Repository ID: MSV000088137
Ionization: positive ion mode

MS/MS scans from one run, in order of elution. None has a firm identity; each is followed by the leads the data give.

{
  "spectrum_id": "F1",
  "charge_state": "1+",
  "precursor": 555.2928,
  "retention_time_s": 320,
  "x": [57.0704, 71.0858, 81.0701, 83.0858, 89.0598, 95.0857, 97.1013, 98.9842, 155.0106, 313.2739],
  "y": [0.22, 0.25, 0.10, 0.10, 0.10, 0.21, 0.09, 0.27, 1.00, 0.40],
  "ion": ["C4H9+", "C5H11+", "C6H9+", "C6H11+", "C4H9O2+", "C7H11+", "C7H13+", "H4O4P+", "C3H8O5P+", "C19H37O3+"]
}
Likely the lipid LPI 16:0 (C25H49O12P, [M+H-H2O]+).

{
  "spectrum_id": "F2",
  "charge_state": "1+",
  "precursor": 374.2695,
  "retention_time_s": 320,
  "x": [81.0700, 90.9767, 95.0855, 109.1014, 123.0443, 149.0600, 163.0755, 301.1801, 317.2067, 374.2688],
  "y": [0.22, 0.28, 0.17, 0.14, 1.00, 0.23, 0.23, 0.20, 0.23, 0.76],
  "ion": ["C6H9+", "", "C7H11+", "C8H13+", "C7H7O2+", "C9H9O2+", "C10H11O2+", "C19H25O3+ (loss of C4H11N)", "", "C23H36NO3+ (precursor)"]
}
Ion C23H36NO3+, likely [M+H]+ of C23H35NO3; structure open.

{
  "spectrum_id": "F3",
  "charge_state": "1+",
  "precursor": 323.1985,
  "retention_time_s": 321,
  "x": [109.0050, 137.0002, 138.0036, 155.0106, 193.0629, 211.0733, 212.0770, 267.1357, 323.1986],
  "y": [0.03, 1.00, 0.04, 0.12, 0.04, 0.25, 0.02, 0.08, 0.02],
  "ion": ["", "C3H6O4P+", "", "C3H8O5P+", "C7H14O4P+", "C7H16O5P+", "", "C11H24O5P+ (loss of C4H8)", "C15H32O5P+ (precursor)"]
}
[M+H]+ of C15H31O5P, probably butyl 3-dibutoxyphosphorylpropanoate, CCCCOC(=O)CCP(=O)(OCCCC)OCCCC. Likely class: Organic phosphonic acids and derivatives.
Candidates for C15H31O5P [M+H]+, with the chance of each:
  butyl 3-dibutoxyphosphorylpropanoate, CCCCOC(=O)CCP(=O)(OCCCC)OCCCC 0.73
  not listed 0.27

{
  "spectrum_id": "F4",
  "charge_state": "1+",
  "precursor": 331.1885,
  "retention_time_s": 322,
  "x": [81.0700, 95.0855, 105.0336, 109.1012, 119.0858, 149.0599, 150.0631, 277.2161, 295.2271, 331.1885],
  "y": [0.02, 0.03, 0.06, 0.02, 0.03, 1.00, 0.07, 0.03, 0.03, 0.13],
  "ion": ["", "", "C7H5O+", "", "", "C9H9O2+", "", "", "", "C18H28NaO4+ (precursor)"]
}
[M+Na]+ of C18H28O4; best candidate, uncertain: 2-(2-heptoxyethoxy)ethyl benzoate, CCCCCCCOCCOCCOC(=O)c1ccccc1.
Candidates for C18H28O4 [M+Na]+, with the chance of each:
  2-(2-heptoxyethoxy)ethyl benzoate, CCCCCCCOCCOCCOC(=O)c1ccccc1 0.55
  not listed 0.45

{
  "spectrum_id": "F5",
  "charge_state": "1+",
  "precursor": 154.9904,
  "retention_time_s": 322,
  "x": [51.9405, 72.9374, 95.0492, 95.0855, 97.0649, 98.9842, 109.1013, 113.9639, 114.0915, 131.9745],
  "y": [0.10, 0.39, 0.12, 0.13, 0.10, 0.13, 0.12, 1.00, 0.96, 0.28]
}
Probably not a sample metabolite as such: iron adduct ion, FeC4H7N2O+.

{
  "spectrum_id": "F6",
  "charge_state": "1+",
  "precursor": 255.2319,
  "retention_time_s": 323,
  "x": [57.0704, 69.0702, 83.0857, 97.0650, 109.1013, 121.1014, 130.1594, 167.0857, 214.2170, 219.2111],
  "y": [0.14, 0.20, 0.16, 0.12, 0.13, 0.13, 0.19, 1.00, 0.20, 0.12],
  "ion": ["C4H9+", "C5H9+", "C6H11+", "C6H9O+", "C8H13+", "C9H13+", "", "", "", "C16H27+ (loss of 2 H2O)"]
}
Ion formula C16H31O2+; adduct and structure open.

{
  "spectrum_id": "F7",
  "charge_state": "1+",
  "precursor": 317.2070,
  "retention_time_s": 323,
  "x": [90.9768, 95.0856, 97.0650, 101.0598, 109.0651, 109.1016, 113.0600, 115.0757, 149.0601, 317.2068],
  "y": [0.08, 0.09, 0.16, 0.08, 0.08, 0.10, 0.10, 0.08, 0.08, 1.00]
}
Small ions: 115.0757 C6H11O2+, 113.0600 C6H9O2+, 109.1016 C8H13+, 109.0651 C7H9O+, 101.0598 C5H9O2+, 97.0650 C6H9O+, 95.0856 C7H11+. Formula candidates: C15H29N2O5+, score 0.47.

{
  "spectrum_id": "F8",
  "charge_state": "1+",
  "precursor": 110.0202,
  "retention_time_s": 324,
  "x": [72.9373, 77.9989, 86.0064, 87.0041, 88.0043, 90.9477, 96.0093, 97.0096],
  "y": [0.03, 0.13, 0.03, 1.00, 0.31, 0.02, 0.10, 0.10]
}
Probably not a sample metabolite as such: magnesium adduct ion, MgC2H4N3O+.

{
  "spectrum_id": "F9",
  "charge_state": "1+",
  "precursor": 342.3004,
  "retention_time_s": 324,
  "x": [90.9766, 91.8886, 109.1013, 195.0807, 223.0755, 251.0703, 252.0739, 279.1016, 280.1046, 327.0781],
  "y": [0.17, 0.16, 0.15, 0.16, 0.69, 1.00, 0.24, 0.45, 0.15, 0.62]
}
Best ion formula, uncertain: C20H40NO3+. This scan alone may not settle the call. Some main peaks are unassigned, so the spectrum may be mixed.

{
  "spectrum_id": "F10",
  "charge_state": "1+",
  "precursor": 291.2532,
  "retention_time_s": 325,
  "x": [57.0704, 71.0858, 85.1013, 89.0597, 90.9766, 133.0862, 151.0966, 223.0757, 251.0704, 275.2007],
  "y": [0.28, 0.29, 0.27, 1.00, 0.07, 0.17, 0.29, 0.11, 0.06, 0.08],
  "ion": ["C4H9+", "C5H11+", "C6H13+", "", "", "", "C6H15O4+", "", "", ""]
}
[M+H]+ of C16H34O4; a weak lead is 2-[2-(2-decoxyethoxy)ethoxy]ethanol, CCCCCCCCCCOCCOCCOCCO or something close to it.
Candidates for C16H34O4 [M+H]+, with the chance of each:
  2-[2-(2-decoxyethoxy)ethoxy]ethanol, CCCCCCCCCCOCCOCCOCCO 0.67
  2-[2-(2-decan-2-yloxyethoxy)ethoxy]ethanol, CCCCCCCCC(C)OCCOCCOCCO 0.07
  not listed 0.26

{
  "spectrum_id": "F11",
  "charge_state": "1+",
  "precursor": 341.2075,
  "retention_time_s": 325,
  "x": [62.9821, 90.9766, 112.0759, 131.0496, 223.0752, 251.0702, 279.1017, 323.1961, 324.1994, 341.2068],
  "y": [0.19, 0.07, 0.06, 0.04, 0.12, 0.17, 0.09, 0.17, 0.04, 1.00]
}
Precursor loses H2O to 323.1961. Small ions: 112.0759 C6H10NO+.

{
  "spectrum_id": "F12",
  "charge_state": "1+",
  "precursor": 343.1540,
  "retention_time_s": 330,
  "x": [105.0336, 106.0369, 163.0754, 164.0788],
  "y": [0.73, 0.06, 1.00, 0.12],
  "ion": ["C7H5O+", "", "C10H11O2+", ""]
}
[M+H]+ of C20H22O5; best candidate, uncertain: Di(propylene glycol) dibenzoate, CC(COCC(C)OC(=O)c1ccccc1)OC(=O)c1ccccc1.
Candidates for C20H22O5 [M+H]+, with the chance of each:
  Di(propylene glycol) dibenzoate, CC(COCC(C)OC(=O)c1ccccc1)OC(=O)c1ccccc1 0.61
  2-(2-benzoyloxypropoxy)propyl benzoate, CC(COC(=O)c1ccccc1)OCC(C)OC(=O)c1ccccc1 0.11
  3-(3-benzoyloxypropoxy)propyl benzoate, O=C(OCCCOCCCOC(=O)c1ccccc1)c1ccccc1 0.10
  2-(1-benzoyloxypropan-2-yloxy)propyl benzoate, CC(COC(=O)c1ccccc1)OC(C)COC(=O)c1ccccc1 0.09
  not listed 0.09

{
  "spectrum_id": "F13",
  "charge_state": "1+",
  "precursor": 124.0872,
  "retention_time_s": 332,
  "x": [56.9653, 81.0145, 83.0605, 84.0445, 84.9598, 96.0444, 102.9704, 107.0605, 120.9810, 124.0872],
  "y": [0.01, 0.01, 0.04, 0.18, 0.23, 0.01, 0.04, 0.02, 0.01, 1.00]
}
Best ion formula, uncertain: C6H10N3+. The call may need more than this one scan.

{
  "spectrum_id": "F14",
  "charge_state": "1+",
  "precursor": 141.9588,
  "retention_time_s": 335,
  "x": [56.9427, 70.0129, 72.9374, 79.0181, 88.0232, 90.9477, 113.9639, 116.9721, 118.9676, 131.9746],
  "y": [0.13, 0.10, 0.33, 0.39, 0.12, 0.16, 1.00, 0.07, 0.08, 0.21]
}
Reads as inorganic or metal-containing ion.

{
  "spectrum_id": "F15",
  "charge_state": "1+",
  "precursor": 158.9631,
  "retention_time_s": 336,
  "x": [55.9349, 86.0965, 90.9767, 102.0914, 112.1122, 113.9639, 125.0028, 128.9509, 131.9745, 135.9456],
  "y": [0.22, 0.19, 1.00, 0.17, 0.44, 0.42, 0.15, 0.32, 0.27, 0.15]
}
Reads as inorganic or metal-containing ion.
